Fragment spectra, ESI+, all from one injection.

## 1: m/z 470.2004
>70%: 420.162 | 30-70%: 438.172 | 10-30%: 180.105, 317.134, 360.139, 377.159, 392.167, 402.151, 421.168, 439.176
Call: Neutral losses: CH4O to 438.172. Formula candidates: C26H32NO5S+ (score 0.61, explains 85%). The first would be C26H31NO5S as [M+H]+. Assuming C26H32NO5S+: fragments: 438.172 C25H28NO4S+, 420.162 C25H26NO3S+, 402.151 C25H24NO2S+, 392.167 C24H26NO2S+, 377.159 C24H25O2S+, 360.139 C23H22NOS+, 180.105 C7H18NO2S+. Elutes at 4.6 min.

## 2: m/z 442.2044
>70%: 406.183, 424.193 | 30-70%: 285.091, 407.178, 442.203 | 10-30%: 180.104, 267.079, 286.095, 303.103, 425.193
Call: Neutral losses: H2O to 424.193, 2 H2O to 406.183. Elutes at 4.7 min.

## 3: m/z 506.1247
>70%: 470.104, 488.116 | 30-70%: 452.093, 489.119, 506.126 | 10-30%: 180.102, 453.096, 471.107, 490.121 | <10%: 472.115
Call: Neutral losses: 2 H2O to 470.104, 3 H2O to 452.093. Formula candidates: C25H25NNaO7S+ (score 0.50, explains 93%). Elutes at 4.7 min.

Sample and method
Species: Homo sapiens
Instrument: maXis
Study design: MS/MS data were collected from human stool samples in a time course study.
Method: maXis instrument, MS/MS
Material: stool
Data set: Human Stool Study from Human Stool
